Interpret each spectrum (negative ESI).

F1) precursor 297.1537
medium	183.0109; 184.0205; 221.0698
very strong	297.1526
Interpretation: The ion is C16H25O3S-. A better scan would help confirm this. Eluted at 6.7 min.

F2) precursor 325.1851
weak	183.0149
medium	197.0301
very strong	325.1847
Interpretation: The ion is C18H29O3S-. A better scan would help confirm this. Eluted at 6.9 min.

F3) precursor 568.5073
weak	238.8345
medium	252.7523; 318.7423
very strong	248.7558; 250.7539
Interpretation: Likely inorganic or metal-containing ion. (p = 0.80). Eluted at 6.2 min.

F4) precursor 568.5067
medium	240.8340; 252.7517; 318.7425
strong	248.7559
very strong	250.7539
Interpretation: Likely inorganic or metal-containing ion. (p = 0.80). Eluted at 6.2 min.

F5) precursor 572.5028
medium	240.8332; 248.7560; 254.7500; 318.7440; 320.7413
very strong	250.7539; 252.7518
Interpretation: Likely inorganic or metal-containing ion. (p = 0.80). Eluted at 6.2 min.

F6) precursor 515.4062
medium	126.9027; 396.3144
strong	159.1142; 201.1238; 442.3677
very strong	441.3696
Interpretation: Candidate ion formulas, none certain: C28H55N2O6-, score 0.80. If C28H55N2O6-: peaks explained: 441.3696 C25H49N2O4-, 201.1238 C9H17N2O3-, 159.1142 C7H15N2O2-. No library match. Eluted at 7.5 min.

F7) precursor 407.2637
medium	389.3025; 407.2649 [precursor]
strong	390.2547
very strong	389.2532 [C20H37O7- loss of H2O]
Interpretation: Ion formula probably C20H39O8-. (p = 0.82). Eluted at 8.4 min.

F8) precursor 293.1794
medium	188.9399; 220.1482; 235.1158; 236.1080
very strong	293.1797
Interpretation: The ion is C14H29O4S-. A better scan would help confirm this. Eluted at 7.2 min.

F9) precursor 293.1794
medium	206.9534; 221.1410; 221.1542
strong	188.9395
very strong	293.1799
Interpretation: The ion is C14H29O4S-. A better scan would help confirm this. Eluted at 7.2 min.

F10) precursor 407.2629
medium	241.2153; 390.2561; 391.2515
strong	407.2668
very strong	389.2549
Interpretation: Ion formula probably C24H39O3S-. A better scan would help confirm this. Eluted at 8.4 min.

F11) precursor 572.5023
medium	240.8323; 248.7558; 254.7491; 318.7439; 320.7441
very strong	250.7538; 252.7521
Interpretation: Likely inorganic or metal-containing ion. (p = 0.80). Eluted at 6.2 min.

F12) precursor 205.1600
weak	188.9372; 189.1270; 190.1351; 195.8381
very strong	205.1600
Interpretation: The ion is C14H21O-. A better scan would help confirm this. Eluted at 8.3 min.

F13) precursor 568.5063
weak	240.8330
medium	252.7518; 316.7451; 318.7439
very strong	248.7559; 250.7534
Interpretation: Likely inorganic or metal-containing ion. (p = 0.80). Eluted at 6.2 min.

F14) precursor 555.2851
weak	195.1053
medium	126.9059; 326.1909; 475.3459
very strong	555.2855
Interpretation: Ion formula probably C25H47O11S-. A better scan would help confirm this. Eluted at 7.0 min.

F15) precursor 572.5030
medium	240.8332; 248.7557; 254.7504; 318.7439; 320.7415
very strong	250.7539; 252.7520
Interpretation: Likely inorganic or metal-containing ion. (p = 0.80). Eluted at 6.2 min.

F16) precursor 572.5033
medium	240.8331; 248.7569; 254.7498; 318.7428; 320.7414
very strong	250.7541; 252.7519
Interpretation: Likely inorganic or metal-containing ion. (p = 0.80). Eluted at 6.1 min.

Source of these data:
Organism: Asparagopsis taxiformis
Acquired on: Bruker timsTOF
Preparation in this study: Freeze-dried biomass extracted with DCM:MeOH 2:1, fractionated by VLC (B', D', F', H', I'); Kinetex C18 reversed phase, water/acetonitrile with formic acid gradient, timsTOF Pro 2, negative ESI, DDA.
Sample: time: Fall; extract: crude extract; material: gametophyte thalli; sampling year: 2022
Project: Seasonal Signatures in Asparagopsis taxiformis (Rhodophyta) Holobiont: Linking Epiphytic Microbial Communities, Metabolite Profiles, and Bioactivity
